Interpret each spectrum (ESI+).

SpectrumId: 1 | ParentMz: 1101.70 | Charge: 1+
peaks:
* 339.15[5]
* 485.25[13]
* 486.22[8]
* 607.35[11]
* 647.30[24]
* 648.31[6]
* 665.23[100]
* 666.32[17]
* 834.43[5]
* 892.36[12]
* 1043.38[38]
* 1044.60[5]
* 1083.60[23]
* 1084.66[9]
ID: Tentatively Aureobasidin A, CCC(C)C1NC(=O)C2CCCN2C(=O)C(Cc2ccccc2)N(C)C(=O)C(Cc2ccccc2)NC(=O)C(C(C)C)N(C)C(=O)C(C(C)CC)OC(=O)C(C(C)(C)O)N(C)C(=O)C(CC(C)C)NC(=O)C(C(C)C)N(C)C1=O or a related isomer (C60H92N8O11, [M+H]+). A better scan would help confirm this. Retention time: 4.0 min. Collision energy 35.
Ranked candidates for C60H92N8O11 [M+H]+: Aureobasidin A, CCC(C)C1NC(=O)C2CCCN2C(=O)C(Cc2ccccc2)N(C)C(=O)C(Cc2ccccc2)NC(=O)C(C(C)C)N(C)C(=O)C(C(C)CC)OC(=O)C(C(C)(C)O)N(C)C(=O)C(CC(C)C)NC(=O)C(C(C)C)N(C)C1=O: 0.52 | CCC(C)C1OC(=O)C(C(C)(C)O)N(C)C(=O)C(CC(C)C)NC(=O)C(C(C)C)N(C)C(=O)C(CC(C)C)NC(=O)C2CCCN2C(=O)C(Cc2ccccc2)N(C)C(=O)C(Cc2ccccc2)NC(=O)C(C(C)C)N(C)C1=O: 0.09 | CCC(C)C1NC(=O)C2CCCN2C(=O)C(Cc2ccccc2)N(C)C(=O)C(Cc2ccccc2)NC(=O)C(C(C)C)N(C)C(=O)C(C(C)CC)OC(=O)C(C(O)CC)N(C)C(=O)C(CC(C)C)NC(=O)C(C(C)C)N(C)C1=O: 0.04 | CCC(C)C1NC(=O)C2CCCN2C(=O)C(Cc2ccccc2)N(C)C(=O)C(Cc2ccccc2)NC(=O)C(C(C)C)N(C)C(=O)C(C(C)CC)OC(=O)C(C(C)CO)N(C)C(=O)C(CC(C)C)NC(=O)C(C(C)C)N(C)C1=O: 0.03 | something else: 0.32

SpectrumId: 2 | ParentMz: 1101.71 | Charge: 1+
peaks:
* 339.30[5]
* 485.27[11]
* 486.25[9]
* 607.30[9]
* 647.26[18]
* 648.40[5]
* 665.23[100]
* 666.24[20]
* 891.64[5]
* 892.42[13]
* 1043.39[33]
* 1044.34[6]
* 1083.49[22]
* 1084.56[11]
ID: Tentatively Aureobasidin A, CCC(C)C1NC(=O)C2CCCN2C(=O)C(Cc2ccccc2)N(C)C(=O)C(Cc2ccccc2)NC(=O)C(C(C)C)N(C)C(=O)C(C(C)CC)OC(=O)C(C(C)(C)O)N(C)C(=O)C(CC(C)C)NC(=O)C(C(C)C)N(C)C1=O or a related isomer (C60H92N8O11, [M+H]+). A better scan would help confirm this. Retention time: 4.0 min. Collision energy 35.
Ranked candidates for C60H92N8O11 [M+H]+: Aureobasidin A, CCC(C)C1NC(=O)C2CCCN2C(=O)C(Cc2ccccc2)N(C)C(=O)C(Cc2ccccc2)NC(=O)C(C(C)C)N(C)C(=O)C(C(C)CC)OC(=O)C(C(C)(C)O)N(C)C(=O)C(CC(C)C)NC(=O)C(C(C)C)N(C)C1=O: 0.52 | CCC(C)C1OC(=O)C(C(C)(C)O)N(C)C(=O)C(CC(C)C)NC(=O)C(C(C)C)N(C)C(=O)C(CC(C)C)NC(=O)C2CCCN2C(=O)C(Cc2ccccc2)N(C)C(=O)C(Cc2ccccc2)NC(=O)C(C(C)C)N(C)C1=O: 0.09 | CCC(C)C1NC(=O)C2CCCN2C(=O)C(Cc2ccccc2)N(C)C(=O)C(Cc2ccccc2)NC(=O)C(C(C)C)N(C)C(=O)C(C(C)CC)OC(=O)C(C(O)CC)N(C)C(=O)C(CC(C)C)NC(=O)C(C(C)C)N(C)C1=O: 0.04 | CCC(C)C1NC(=O)C2CCCN2C(=O)C(Cc2ccccc2)N(C)C(=O)C(Cc2ccccc2)NC(=O)C(C(C)C)N(C)C(=O)C(C(C)CC)OC(=O)C(C(C)CO)N(C)C(=O)C(CC(C)C)NC(=O)C(C(C)C)N(C)C1=O: 0.03 | something else: 0.32

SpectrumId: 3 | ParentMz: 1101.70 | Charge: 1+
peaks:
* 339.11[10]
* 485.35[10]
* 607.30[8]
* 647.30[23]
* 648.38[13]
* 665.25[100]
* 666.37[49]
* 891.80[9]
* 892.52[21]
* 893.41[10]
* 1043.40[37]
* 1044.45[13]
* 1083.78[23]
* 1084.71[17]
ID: Tentatively Aureobasidin A, CCC(C)C1NC(=O)C2CCCN2C(=O)C(Cc2ccccc2)N(C)C(=O)C(Cc2ccccc2)NC(=O)C(C(C)C)N(C)C(=O)C(C(C)CC)OC(=O)C(C(C)(C)O)N(C)C(=O)C(CC(C)C)NC(=O)C(C(C)C)N(C)C1=O or a related isomer (C60H92N8O11, [M+H]+). A better scan would help confirm this. Retention time: 4.1 min. Collision energy 35.
Ranked candidates for C60H92N8O11 [M+H]+: Aureobasidin A, CCC(C)C1NC(=O)C2CCCN2C(=O)C(Cc2ccccc2)N(C)C(=O)C(Cc2ccccc2)NC(=O)C(C(C)C)N(C)C(=O)C(C(C)CC)OC(=O)C(C(C)(C)O)N(C)C(=O)C(CC(C)C)NC(=O)C(C(C)C)N(C)C1=O: 0.52 | CCC(C)C1OC(=O)C(C(C)(C)O)N(C)C(=O)C(CC(C)C)NC(=O)C(C(C)C)N(C)C(=O)C(CC(C)C)NC(=O)C2CCCN2C(=O)C(Cc2ccccc2)N(C)C(=O)C(Cc2ccccc2)NC(=O)C(C(C)C)N(C)C1=O: 0.09 | CCC(C)C1NC(=O)C2CCCN2C(=O)C(Cc2ccccc2)N(C)C(=O)C(Cc2ccccc2)NC(=O)C(C(C)C)N(C)C(=O)C(C(C)CC)OC(=O)C(C(O)CC)N(C)C(=O)C(CC(C)C)NC(=O)C(C(C)C)N(C)C1=O: 0.04 | CCC(C)C1NC(=O)C2CCCN2C(=O)C(Cc2ccccc2)N(C)C(=O)C(Cc2ccccc2)NC(=O)C(C(C)C)N(C)C(=O)C(C(C)CC)OC(=O)C(C(C)CO)N(C)C(=O)C(CC(C)C)NC(=O)C(C(C)C)N(C)C1=O: 0.03 | something else: 0.32

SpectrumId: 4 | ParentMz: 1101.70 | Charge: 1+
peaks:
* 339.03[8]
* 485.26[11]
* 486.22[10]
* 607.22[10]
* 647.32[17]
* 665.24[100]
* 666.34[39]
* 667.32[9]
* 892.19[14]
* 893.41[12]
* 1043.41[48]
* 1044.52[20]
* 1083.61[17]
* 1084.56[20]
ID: Tentatively Aureobasidin A, CCC(C)C1NC(=O)C2CCCN2C(=O)C(Cc2ccccc2)N(C)C(=O)C(Cc2ccccc2)NC(=O)C(C(C)C)N(C)C(=O)C(C(C)CC)OC(=O)C(C(C)(C)O)N(C)C(=O)C(CC(C)C)NC(=O)C(C(C)C)N(C)C1=O or a related isomer (C60H92N8O11, [M+H]+). Retention time: 4.1 min. Collision energy 35.
Ranked candidates for C60H92N8O11 [M+H]+: Aureobasidin A, CCC(C)C1NC(=O)C2CCCN2C(=O)C(Cc2ccccc2)N(C)C(=O)C(Cc2ccccc2)NC(=O)C(C(C)C)N(C)C(=O)C(C(C)CC)OC(=O)C(C(C)(C)O)N(C)C(=O)C(CC(C)C)NC(=O)C(C(C)C)N(C)C1=O: 0.62 | something else: 0.38

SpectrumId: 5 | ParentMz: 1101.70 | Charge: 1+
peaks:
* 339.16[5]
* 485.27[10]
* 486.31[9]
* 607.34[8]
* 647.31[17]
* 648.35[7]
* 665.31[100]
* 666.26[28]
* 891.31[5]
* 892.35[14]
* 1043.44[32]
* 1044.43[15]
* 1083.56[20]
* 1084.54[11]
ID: Tentatively Aureobasidin A, CCC(C)C1NC(=O)C2CCCN2C(=O)C(Cc2ccccc2)N(C)C(=O)C(Cc2ccccc2)NC(=O)C(C(C)C)N(C)C(=O)C(C(C)CC)OC(=O)C(C(C)(C)O)N(C)C(=O)C(CC(C)C)NC(=O)C(C(C)C)N(C)C1=O or a related isomer (C60H92N8O11, [M+H]+). A better scan would help confirm this. Retention time: 4.1 min. Collision energy 35.
Ranked candidates for C60H92N8O11 [M+H]+: Aureobasidin A, CCC(C)C1NC(=O)C2CCCN2C(=O)C(Cc2ccccc2)N(C)C(=O)C(Cc2ccccc2)NC(=O)C(C(C)C)N(C)C(=O)C(C(C)CC)OC(=O)C(C(C)(C)O)N(C)C(=O)C(CC(C)C)NC(=O)C(C(C)C)N(C)C1=O: 0.52 | CCC(C)C1OC(=O)C(C(C)(C)O)N(C)C(=O)C(CC(C)C)NC(=O)C(C(C)C)N(C)C(=O)C(CC(C)C)NC(=O)C2CCCN2C(=O)C(Cc2ccccc2)N(C)C(=O)C(Cc2ccccc2)NC(=O)C(C(C)C)N(C)C1=O: 0.09 | CCC(C)C1NC(=O)C2CCCN2C(=O)C(Cc2ccccc2)N(C)C(=O)C(Cc2ccccc2)NC(=O)C(C(C)C)N(C)C(=O)C(C(C)CC)OC(=O)C(C(O)CC)N(C)C(=O)C(CC(C)C)NC(=O)C(C(C)C)N(C)C1=O: 0.04 | CCC(C)C1NC(=O)C2CCCN2C(=O)C(Cc2ccccc2)N(C)C(=O)C(Cc2ccccc2)NC(=O)C(C(C)C)N(C)C(=O)C(C(C)CC)OC(=O)C(C(C)CO)N(C)C(=O)C(CC(C)C)NC(=O)C(C(C)C)N(C)C1=O: 0.03 | something else: 0.32

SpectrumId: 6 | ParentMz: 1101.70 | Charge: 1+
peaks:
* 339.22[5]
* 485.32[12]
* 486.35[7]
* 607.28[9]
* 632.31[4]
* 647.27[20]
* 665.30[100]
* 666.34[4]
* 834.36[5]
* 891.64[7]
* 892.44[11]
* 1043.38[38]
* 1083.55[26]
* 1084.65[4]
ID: Tentatively Aureobasidin A, CCC(C)C1NC(=O)C2CCCN2C(=O)C(Cc2ccccc2)N(C)C(=O)C(Cc2ccccc2)NC(=O)C(C(C)C)N(C)C(=O)C(C(C)CC)OC(=O)C(C(C)(C)O)N(C)C(=O)C(CC(C)C)NC(=O)C(C(C)C)N(C)C1=O or a related isomer (C60H92N8O11, [M+H]+). Retention time: 4.1 min. Collision energy 35.
Ranked candidates for C60H92N8O11 [M+H]+: Aureobasidin A, CCC(C)C1NC(=O)C2CCCN2C(=O)C(Cc2ccccc2)N(C)C(=O)C(Cc2ccccc2)NC(=O)C(C(C)C)N(C)C(=O)C(C(C)CC)OC(=O)C(C(C)(C)O)N(C)C(=O)C(CC(C)C)NC(=O)C(C(C)C)N(C)C1=O: 0.56 | CCC(C)C1OC(=O)C(C(C)(C)O)N(C)C(=O)C(CC(C)C)NC(=O)C(C(C)C)N(C)C(=O)C(CC(C)C)NC(=O)C2CCCN2C(=O)C(Cc2ccccc2)N(C)C(=O)C(Cc2ccccc2)NC(=O)C(C(C)C)N(C)C1=O: 0.11 | CCC(C)C1NC(=O)C2CCCN2C(=O)C(Cc2ccccc2)N(C)C(=O)C(Cc2ccccc2)NC(=O)C(C(C)C)N(C)C(=O)C(C(C)CC)OC(=O)C(C(O)CC)N(C)C(=O)C(CC(C)C)NC(=O)C(C(C)C)N(C)C1=O: 0.06 | CCC(C)C1NC(=O)C2CCCN2C(=O)C(Cc2ccccc2)N(C)C(=O)C(Cc2ccccc2)NC(=O)C(C(C)C)N(C)C(=O)C(C(C)CC)OC(=O)C(C(C)CO)N(C)C(=O)C(CC(C)C)NC(=O)C(C(C)C)N(C)C1=O: 0.03 | something else: 0.24

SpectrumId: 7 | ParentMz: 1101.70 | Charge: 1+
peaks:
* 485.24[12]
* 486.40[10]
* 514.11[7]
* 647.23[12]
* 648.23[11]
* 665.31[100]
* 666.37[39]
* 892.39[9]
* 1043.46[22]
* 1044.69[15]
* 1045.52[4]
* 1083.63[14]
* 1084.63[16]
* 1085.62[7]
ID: Tentatively Aureobasidin A, CCC(C)C1NC(=O)C2CCCN2C(=O)C(Cc2ccccc2)N(C)C(=O)C(Cc2ccccc2)NC(=O)C(C(C)C)N(C)C(=O)C(C(C)CC)OC(=O)C(C(C)(C)O)N(C)C(=O)C(CC(C)C)NC(=O)C(C(C)C)N(C)C1=O or a related isomer (C60H92N8O11, [M+H]+). A better scan would help confirm this. Retention time: 4.1 min. Collision energy 35.
Ranked candidates for C60H92N8O11 [M+H]+: Aureobasidin A, CCC(C)C1NC(=O)C2CCCN2C(=O)C(Cc2ccccc2)N(C)C(=O)C(Cc2ccccc2)NC(=O)C(C(C)C)N(C)C(=O)C(C(C)CC)OC(=O)C(C(C)(C)O)N(C)C(=O)C(CC(C)C)NC(=O)C(C(C)C)N(C)C1=O: 0.52 | CCC(C)C1OC(=O)C(C(C)(C)O)N(C)C(=O)C(CC(C)C)NC(=O)C(C(C)C)N(C)C(=O)C(CC(C)C)NC(=O)C2CCCN2C(=O)C(Cc2ccccc2)N(C)C(=O)C(Cc2ccccc2)NC(=O)C(C(C)C)N(C)C1=O: 0.09 | CCC(C)C1NC(=O)C2CCCN2C(=O)C(Cc2ccccc2)N(C)C(=O)C(Cc2ccccc2)NC(=O)C(C(C)C)N(C)C(=O)C(C(C)CC)OC(=O)C(C(O)CC)N(C)C(=O)C(CC(C)C)NC(=O)C(C(C)C)N(C)C1=O: 0.04 | CCC(C)C1NC(=O)C2CCCN2C(=O)C(Cc2ccccc2)N(C)C(=O)C(Cc2ccccc2)NC(=O)C(C(C)C)N(C)C(=O)C(C(C)CC)OC(=O)C(C(C)CO)N(C)C(=O)C(CC(C)C)NC(=O)C(C(C)C)N(C)C1=O: 0.03 | something else: 0.32

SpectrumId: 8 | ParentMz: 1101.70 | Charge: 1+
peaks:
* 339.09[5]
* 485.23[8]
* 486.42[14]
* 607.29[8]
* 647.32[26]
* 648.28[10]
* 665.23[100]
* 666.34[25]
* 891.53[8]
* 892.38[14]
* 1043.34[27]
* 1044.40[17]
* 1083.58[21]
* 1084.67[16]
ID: Tentatively Aureobasidin A, CCC(C)C1NC(=O)C2CCCN2C(=O)C(Cc2ccccc2)N(C)C(=O)C(Cc2ccccc2)NC(=O)C(C(C)C)N(C)C(=O)C(C(C)CC)OC(=O)C(C(C)(C)O)N(C)C(=O)C(CC(C)C)NC(=O)C(C(C)C)N(C)C1=O or a related isomer (C60H92N8O11, [M+H]+). A better scan would help confirm this. Retention time: 4.1 min. Collision energy 35.
Ranked candidates for C60H92N8O11 [M+H]+: Aureobasidin A, CCC(C)C1NC(=O)C2CCCN2C(=O)C(Cc2ccccc2)N(C)C(=O)C(Cc2ccccc2)NC(=O)C(C(C)C)N(C)C(=O)C(C(C)CC)OC(=O)C(C(C)(C)O)N(C)C(=O)C(CC(C)C)NC(=O)C(C(C)C)N(C)C1=O: 0.52 | CCC(C)C1OC(=O)C(C(C)(C)O)N(C)C(=O)C(CC(C)C)NC(=O)C(C(C)C)N(C)C(=O)C(CC(C)C)NC(=O)C2CCCN2C(=O)C(Cc2ccccc2)N(C)C(=O)C(Cc2ccccc2)NC(=O)C(C(C)C)N(C)C1=O: 0.09 | CCC(C)C1NC(=O)C2CCCN2C(=O)C(Cc2ccccc2)N(C)C(=O)C(Cc2ccccc2)NC(=O)C(C(C)C)N(C)C(=O)C(C(C)CC)OC(=O)C(C(O)CC)N(C)C(=O)C(CC(C)C)NC(=O)C(C(C)C)N(C)C1=O: 0.04 | CCC(C)C1NC(=O)C2CCCN2C(=O)C(Cc2ccccc2)N(C)C(=O)C(Cc2ccccc2)NC(=O)C(C(C)C)N(C)C(=O)C(C(C)CC)OC(=O)C(C(C)CO)N(C)C(=O)C(CC(C)C)NC(=O)C(C(C)C)N(C)C1=O: 0.03 | something else: 0.32

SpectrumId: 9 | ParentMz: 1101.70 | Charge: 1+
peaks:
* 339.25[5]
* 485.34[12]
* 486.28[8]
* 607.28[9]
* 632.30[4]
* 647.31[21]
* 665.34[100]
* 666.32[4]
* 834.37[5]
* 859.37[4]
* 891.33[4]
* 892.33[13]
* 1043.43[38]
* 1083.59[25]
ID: Tentatively Aureobasidin A, CCC(C)C1NC(=O)C2CCCN2C(=O)C(Cc2ccccc2)N(C)C(=O)C(Cc2ccccc2)NC(=O)C(C(C)C)N(C)C(=O)C(C(C)CC)OC(=O)C(C(C)(C)O)N(C)C(=O)C(CC(C)C)NC(=O)C(C(C)C)N(C)C1=O or a related isomer (C60H92N8O11, [M+H]+). A better scan would help confirm this. Retention time: 4.2 min. Collision energy 35.
Ranked candidates for C60H92N8O11 [M+H]+: Aureobasidin A, CCC(C)C1NC(=O)C2CCCN2C(=O)C(Cc2ccccc2)N(C)C(=O)C(Cc2ccccc2)NC(=O)C(C(C)C)N(C)C(=O)C(C(C)CC)OC(=O)C(C(C)(C)O)N(C)C(=O)C(CC(C)C)NC(=O)C(C(C)C)N(C)C1=O: 0.52 | CCC(C)C1OC(=O)C(C(C)(C)O)N(C)C(=O)C(CC(C)C)NC(=O)C(C(C)C)N(C)C(=O)C(CC(C)C)NC(=O)C2CCCN2C(=O)C(Cc2ccccc2)N(C)C(=O)C(Cc2ccccc2)NC(=O)C(C(C)C)N(C)C1=O: 0.09 | CCC(C)C1NC(=O)C2CCCN2C(=O)C(Cc2ccccc2)N(C)C(=O)C(Cc2ccccc2)NC(=O)C(C(C)C)N(C)C(=O)C(C(C)CC)OC(=O)C(C(O)CC)N(C)C(=O)C(CC(C)C)NC(=O)C(C(C)C)N(C)C1=O: 0.04 | CCC(C)C1NC(=O)C2CCCN2C(=O)C(Cc2ccccc2)N(C)C(=O)C(Cc2ccccc2)NC(=O)C(C(C)C)N(C)C(=O)C(C(C)CC)OC(=O)C(C(C)CO)N(C)C(=O)C(CC(C)C)NC(=O)C(C(C)C)N(C)C1=O: 0.03 | something else: 0.32

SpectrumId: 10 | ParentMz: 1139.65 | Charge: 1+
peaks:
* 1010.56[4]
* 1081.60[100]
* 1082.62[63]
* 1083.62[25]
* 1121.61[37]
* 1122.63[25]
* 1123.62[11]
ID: Tentatively Aureobasidin A, CCC(C)C1NC(=O)C2CCCN2C(=O)C(Cc2ccccc2)N(C)C(=O)C(Cc2ccccc2)NC(=O)C(C(C)C)N(C)C(=O)C(C(C)CC)OC(=O)C(C(C)(C)O)N(C)C(=O)C(CC(C)C)NC(=O)C(C(C)C)N(C)C1=O or a related isomer (C60H92N8O11, [M+K]+). Another ion of the same compound would help confirm this. Retention time: 4.2 min. Collision energy 35.

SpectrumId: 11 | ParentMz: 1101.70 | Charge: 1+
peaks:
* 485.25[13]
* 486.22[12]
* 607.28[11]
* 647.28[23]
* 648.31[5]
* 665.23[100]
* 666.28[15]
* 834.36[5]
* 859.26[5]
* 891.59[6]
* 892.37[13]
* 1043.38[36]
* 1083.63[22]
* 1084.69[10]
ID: Tentatively Aureobasidin A, CCC(C)C1NC(=O)C2CCCN2C(=O)C(Cc2ccccc2)N(C)C(=O)C(Cc2ccccc2)NC(=O)C(C(C)C)N(C)C(=O)C(C(C)CC)OC(=O)C(C(C)(C)O)N(C)C(=O)C(CC(C)C)NC(=O)C(C(C)C)N(C)C1=O or a related isomer (C60H92N8O11, [M+H]+). A better scan would help confirm this. Retention time: 4.2 min. Collision energy 35.
Ranked candidates for C60H92N8O11 [M+H]+: Aureobasidin A, CCC(C)C1NC(=O)C2CCCN2C(=O)C(Cc2ccccc2)N(C)C(=O)C(Cc2ccccc2)NC(=O)C(C(C)C)N(C)C(=O)C(C(C)CC)OC(=O)C(C(C)(C)O)N(C)C(=O)C(CC(C)C)NC(=O)C(C(C)C)N(C)C1=O: 0.52 | CCC(C)C1OC(=O)C(C(C)(C)O)N(C)C(=O)C(CC(C)C)NC(=O)C(C(C)C)N(C)C(=O)C(CC(C)C)NC(=O)C2CCCN2C(=O)C(Cc2ccccc2)N(C)C(=O)C(Cc2ccccc2)NC(=O)C(C(C)C)N(C)C1=O: 0.09 | CCC(C)C1NC(=O)C2CCCN2C(=O)C(Cc2ccccc2)N(C)C(=O)C(Cc2ccccc2)NC(=O)C(C(C)C)N(C)C(=O)C(C(C)CC)OC(=O)C(C(O)CC)N(C)C(=O)C(CC(C)C)NC(=O)C(C(C)C)N(C)C1=O: 0.04 | CCC(C)C1NC(=O)C2CCCN2C(=O)C(Cc2ccccc2)N(C)C(=O)C(Cc2ccccc2)NC(=O)C(C(C)C)N(C)C(=O)C(C(C)CC)OC(=O)C(C(C)CO)N(C)C(=O)C(CC(C)C)NC(=O)C(C(C)C)N(C)C1=O: 0.03 | something else: 0.32

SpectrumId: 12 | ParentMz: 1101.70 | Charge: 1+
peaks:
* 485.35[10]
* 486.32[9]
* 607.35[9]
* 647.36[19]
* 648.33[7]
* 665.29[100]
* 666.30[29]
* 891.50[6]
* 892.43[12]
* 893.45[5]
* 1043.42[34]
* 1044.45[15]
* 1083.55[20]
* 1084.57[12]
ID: Tentatively Aureobasidin A, CCC(C)C1NC(=O)C2CCCN2C(=O)C(Cc2ccccc2)N(C)C(=O)C(Cc2ccccc2)NC(=O)C(C(C)C)N(C)C(=O)C(C(C)CC)OC(=O)C(C(C)(C)O)N(C)C(=O)C(CC(C)C)NC(=O)C(C(C)C)N(C)C1=O or a related isomer (C60H92N8O11, [M+H]+). A better scan would help confirm this. Retention time: 4.2 min. Collision energy 35.
Ranked candidates for C60H92N8O11 [M+H]+: Aureobasidin A, CCC(C)C1NC(=O)C2CCCN2C(=O)C(Cc2ccccc2)N(C)C(=O)C(Cc2ccccc2)NC(=O)C(C(C)C)N(C)C(=O)C(C(C)CC)OC(=O)C(C(C)(C)O)N(C)C(=O)C(CC(C)C)NC(=O)C(C(C)C)N(C)C1=O: 0.52 | CCC(C)C1OC(=O)C(C(C)(C)O)N(C)C(=O)C(CC(C)C)NC(=O)C(C(C)C)N(C)C(=O)C(CC(C)C)NC(=O)C2CCCN2C(=O)C(Cc2ccccc2)N(C)C(=O)C(Cc2ccccc2)NC(=O)C(C(C)C)N(C)C1=O: 0.09 | CCC(C)C1NC(=O)C2CCCN2C(=O)C(Cc2ccccc2)N(C)C(=O)C(Cc2ccccc2)NC(=O)C(C(C)C)N(C)C(=O)C(C(C)CC)OC(=O)C(C(O)CC)N(C)C(=O)C(CC(C)C)NC(=O)C(C(C)C)N(C)C1=O: 0.04 | CCC(C)C1NC(=O)C2CCCN2C(=O)C(Cc2ccccc2)N(C)C(=O)C(Cc2ccccc2)NC(=O)C(C(C)C)N(C)C(=O)C(C(C)CC)OC(=O)C(C(C)CO)N(C)C(=O)C(CC(C)C)NC(=O)C(C(C)C)N(C)C1=O: 0.03 | something else: 0.32

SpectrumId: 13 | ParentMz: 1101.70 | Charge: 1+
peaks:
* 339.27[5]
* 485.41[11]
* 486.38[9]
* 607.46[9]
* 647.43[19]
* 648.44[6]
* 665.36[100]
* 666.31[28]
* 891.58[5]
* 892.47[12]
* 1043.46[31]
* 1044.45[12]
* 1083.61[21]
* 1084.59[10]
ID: Tentatively Aureobasidin A, CCC(C)C1NC(=O)C2CCCN2C(=O)C(Cc2ccccc2)N(C)C(=O)C(Cc2ccccc2)NC(=O)C(C(C)C)N(C)C(=O)C(C(C)CC)OC(=O)C(C(C)(C)O)N(C)C(=O)C(CC(C)C)NC(=O)C(C(C)C)N(C)C1=O or a related isomer (C60H92N8O11, [M+H]+). A better scan would help confirm this. Retention time: 4.2 min. Collision energy 35.
Ranked candidates for C60H92N8O11 [M+H]+: Aureobasidin A, CCC(C)C1NC(=O)C2CCCN2C(=O)C(Cc2ccccc2)N(C)C(=O)C(Cc2ccccc2)NC(=O)C(C(C)C)N(C)C(=O)C(C(C)CC)OC(=O)C(C(C)(C)O)N(C)C(=O)C(CC(C)C)NC(=O)C(C(C)C)N(C)C1=O: 0.52 | CCC(C)C1OC(=O)C(C(C)(C)O)N(C)C(=O)C(CC(C)C)NC(=O)C(C(C)C)N(C)C(=O)C(CC(C)C)NC(=O)C2CCCN2C(=O)C(Cc2ccccc2)N(C)C(=O)C(Cc2ccccc2)NC(=O)C(C(C)C)N(C)C1=O: 0.09 | CCC(C)C1NC(=O)C2CCCN2C(=O)C(Cc2ccccc2)N(C)C(=O)C(Cc2ccccc2)NC(=O)C(C(C)C)N(C)C(=O)C(C(C)CC)OC(=O)C(C(O)CC)N(C)C(=O)C(CC(C)C)NC(=O)C(C(C)C)N(C)C1=O: 0.04 | CCC(C)C1NC(=O)C2CCCN2C(=O)C(Cc2ccccc2)N(C)C(=O)C(Cc2ccccc2)NC(=O)C(C(C)C)N(C)C(=O)C(C(C)CC)OC(=O)C(C(C)CO)N(C)C(=O)C(CC(C)C)NC(=O)C(C(C)C)N(C)C1=O: 0.03 | something else: 0.32

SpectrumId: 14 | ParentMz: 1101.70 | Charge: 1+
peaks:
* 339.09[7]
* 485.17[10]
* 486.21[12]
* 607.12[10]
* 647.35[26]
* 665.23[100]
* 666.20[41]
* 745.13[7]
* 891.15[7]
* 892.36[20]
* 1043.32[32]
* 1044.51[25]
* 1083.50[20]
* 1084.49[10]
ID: Tentatively Aureobasidin A, CCC(C)C1NC(=O)C2CCCN2C(=O)C(Cc2ccccc2)N(C)C(=O)C(Cc2ccccc2)NC(=O)C(C(C)C)N(C)C(=O)C(C(C)CC)OC(=O)C(C(C)(C)O)N(C)C(=O)C(CC(C)C)NC(=O)C(C(C)C)N(C)C1=O or a related isomer (C60H92N8O11, [M+H]+). A better scan would help confirm this. Retention time: 4.2 min. Collision energy 35.
Ranked candidates for C60H92N8O11 [M+H]+: Aureobasidin A, CCC(C)C1NC(=O)C2CCCN2C(=O)C(Cc2ccccc2)N(C)C(=O)C(Cc2ccccc2)NC(=O)C(C(C)C)N(C)C(=O)C(C(C)CC)OC(=O)C(C(C)(C)O)N(C)C(=O)C(CC(C)C)NC(=O)C(C(C)C)N(C)C1=O: 0.52 | CCC(C)C1OC(=O)C(C(C)(C)O)N(C)C(=O)C(CC(C)C)NC(=O)C(C(C)C)N(C)C(=O)C(CC(C)C)NC(=O)C2CCCN2C(=O)C(Cc2ccccc2)N(C)C(=O)C(Cc2ccccc2)NC(=O)C(C(C)C)N(C)C1=O: 0.09 | CCC(C)C1NC(=O)C2CCCN2C(=O)C(Cc2ccccc2)N(C)C(=O)C(Cc2ccccc2)NC(=O)C(C(C)C)N(C)C(=O)C(C(C)CC)OC(=O)C(C(O)CC)N(C)C(=O)C(CC(C)C)NC(=O)C(C(C)C)N(C)C1=O: 0.04 | CCC(C)C1NC(=O)C2CCCN2C(=O)C(Cc2ccccc2)N(C)C(=O)C(Cc2ccccc2)NC(=O)C(C(C)C)N(C)C(=O)C(C(C)CC)OC(=O)C(C(C)CO)N(C)C(=O)C(CC(C)C)NC(=O)C(C(C)C)N(C)C1=O: 0.03 | something else: 0.32

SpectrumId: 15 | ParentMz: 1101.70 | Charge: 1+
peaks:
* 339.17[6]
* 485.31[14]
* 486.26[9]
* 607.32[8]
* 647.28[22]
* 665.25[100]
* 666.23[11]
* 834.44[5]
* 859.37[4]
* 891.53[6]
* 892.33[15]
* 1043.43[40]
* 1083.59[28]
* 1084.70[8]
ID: Tentatively Aureobasidin A, CCC(C)C1NC(=O)C2CCCN2C(=O)C(Cc2ccccc2)N(C)C(=O)C(Cc2ccccc2)NC(=O)C(C(C)C)N(C)C(=O)C(C(C)CC)OC(=O)C(C(C)(C)O)N(C)C(=O)C(CC(C)C)NC(=O)C(C(C)C)N(C)C1=O or a related isomer (C60H92N8O11, [M+H]+). Retention time: 4.3 min. Collision energy 35.
Ranked candidates for C60H92N8O11 [M+H]+: Aureobasidin A, CCC(C)C1NC(=O)C2CCCN2C(=O)C(Cc2ccccc2)N(C)C(=O)C(Cc2ccccc2)NC(=O)C(C(C)C)N(C)C(=O)C(C(C)CC)OC(=O)C(C(C)(C)O)N(C)C(=O)C(CC(C)C)NC(=O)C(C(C)C)N(C)C1=O: 0.56 | something else: 0.44

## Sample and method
Listed for the study as a whole: Arabidopsis thaliana, blank sample
Acquired on: LTQ-FT (Thermo Fisher Scientific)
Run details: organism: Arabidopsis thaliana; genotype: wild-type; ecotype: Col-0; tissue: leaf
Dataset: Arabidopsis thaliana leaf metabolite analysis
